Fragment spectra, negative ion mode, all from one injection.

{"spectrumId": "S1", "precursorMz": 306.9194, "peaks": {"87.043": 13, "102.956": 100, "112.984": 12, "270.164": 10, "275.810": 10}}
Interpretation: Reads as inorganic or metal-containing ion. Estimated probability 0.65. Elutes at 303 s. Energy setting: 25.

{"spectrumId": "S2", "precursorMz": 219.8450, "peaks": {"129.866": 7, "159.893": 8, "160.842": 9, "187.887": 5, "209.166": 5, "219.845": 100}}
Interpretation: Reads as inorganic or metal-containing ion. Estimated probability 0.80. Elutes at 303 s. Energy setting: 25.

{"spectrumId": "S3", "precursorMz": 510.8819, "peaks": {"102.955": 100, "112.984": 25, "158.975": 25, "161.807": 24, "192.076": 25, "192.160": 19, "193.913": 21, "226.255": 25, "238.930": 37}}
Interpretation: Reads as inorganic or metal-containing ion. Estimated probability 0.65. Elutes at 306 s. Energy setting: 25.

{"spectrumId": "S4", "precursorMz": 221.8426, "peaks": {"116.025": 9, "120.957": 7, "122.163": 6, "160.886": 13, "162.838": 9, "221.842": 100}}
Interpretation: Reads as inorganic or metal-containing ion. Estimated probability 0.65. Elutes at 307 s. Energy setting: 25.

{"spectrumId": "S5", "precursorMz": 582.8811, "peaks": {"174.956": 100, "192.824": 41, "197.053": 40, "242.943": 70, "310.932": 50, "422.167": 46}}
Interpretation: Reads as inorganic or metal-containing ion. This scan alone may not settle the call. Estimated probability 0.78. Elutes at 310 s. Energy setting: 25.

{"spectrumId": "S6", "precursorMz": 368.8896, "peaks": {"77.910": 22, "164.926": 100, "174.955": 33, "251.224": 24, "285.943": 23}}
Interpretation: Reads as inorganic or metal-containing ion. Estimated probability 0.65. Elutes at 314 s. Energy setting: 25.

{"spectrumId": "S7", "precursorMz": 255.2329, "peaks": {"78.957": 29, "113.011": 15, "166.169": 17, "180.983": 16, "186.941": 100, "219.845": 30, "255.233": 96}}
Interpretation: Best ion formula, uncertain: C16H31O2-. Much of the strong signal is not assigned to this ion. The spectrum may be mixed. Elutes at 315 s. Energy setting: 25.

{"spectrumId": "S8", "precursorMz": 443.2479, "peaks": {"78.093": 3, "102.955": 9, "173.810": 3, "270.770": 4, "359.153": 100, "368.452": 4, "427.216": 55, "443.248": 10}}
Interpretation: Tentative formulas, best first: C23H39O6S- 0.55. If right, neutral C23H40O6S, [M-H]-. If C23H39O6S-: peaks explained: 427.216 C22H35O6S-, 359.153 C17H27O6S-. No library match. Elutes at 316 s. Energy setting: 25.

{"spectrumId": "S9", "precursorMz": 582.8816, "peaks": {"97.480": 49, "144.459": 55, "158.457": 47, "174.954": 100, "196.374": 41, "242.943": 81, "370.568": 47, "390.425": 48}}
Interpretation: Reads as inorganic or metal-containing ion. This scan alone may not settle the call. Estimated probability 0.78. Elutes at 318 s. Energy setting: 25.

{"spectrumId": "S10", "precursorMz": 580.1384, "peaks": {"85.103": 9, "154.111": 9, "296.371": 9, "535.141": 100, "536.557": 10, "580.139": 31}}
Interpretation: No confident formula. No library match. Elutes at 318 s. Energy setting: 25.

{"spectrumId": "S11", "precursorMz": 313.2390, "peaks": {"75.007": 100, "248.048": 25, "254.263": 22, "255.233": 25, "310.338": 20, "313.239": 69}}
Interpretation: Best ion formula, uncertain: C18H33O4-. This scan alone may not settle the call. Much of the strong signal is not assigned to this ion. Elutes at 320 s. Energy setting: 25.

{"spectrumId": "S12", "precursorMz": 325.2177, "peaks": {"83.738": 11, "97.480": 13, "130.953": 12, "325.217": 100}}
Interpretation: Best ion formula, uncertain: C22H29O2-. This scan alone may not settle the call. Elutes at 320 s. Energy setting: 25.

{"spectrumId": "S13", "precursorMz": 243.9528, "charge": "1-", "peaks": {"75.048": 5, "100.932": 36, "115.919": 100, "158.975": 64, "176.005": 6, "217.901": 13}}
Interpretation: Reads as inorganic or metal-containing ion. Estimated probability 0.80. Elutes at 321 s. Energy setting: 25.

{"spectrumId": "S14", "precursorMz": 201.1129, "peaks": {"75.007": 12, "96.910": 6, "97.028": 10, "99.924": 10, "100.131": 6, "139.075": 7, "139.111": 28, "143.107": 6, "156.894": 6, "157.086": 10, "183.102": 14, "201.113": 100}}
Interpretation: Best ion formula, uncertain: C10H17O4-. This scan alone may not settle the call. The spectrum may be mixed. Elutes at 321 s. Energy setting: 25.

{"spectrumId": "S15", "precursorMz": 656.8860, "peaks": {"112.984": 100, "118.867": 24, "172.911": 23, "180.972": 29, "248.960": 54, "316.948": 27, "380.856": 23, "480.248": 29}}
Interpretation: Reads as inorganic or metal-containing ion. Estimated probability 0.80. Elutes at 321 s. Energy setting: 25.

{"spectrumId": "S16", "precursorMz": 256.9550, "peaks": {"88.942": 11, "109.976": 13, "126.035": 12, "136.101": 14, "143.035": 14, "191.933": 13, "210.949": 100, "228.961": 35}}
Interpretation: Reads as inorganic or metal-containing ion. Estimated probability 0.65. The spectrum may be mixed. Elutes at 321 s. Energy setting: 25.

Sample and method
Organism or sample type: Homo sapiens
Mass spectrometer: Thermo Q Exactive Orbitrap
This injection: blank or medium control
Medium: DMEM with 10% fetal bovine serum
Method: negative ion mode
Extract: methanol-chloroform lipid extraction
Genotype: control shRNA (shNC)
Strain: RCC4
Material: renal cancer cells
Study: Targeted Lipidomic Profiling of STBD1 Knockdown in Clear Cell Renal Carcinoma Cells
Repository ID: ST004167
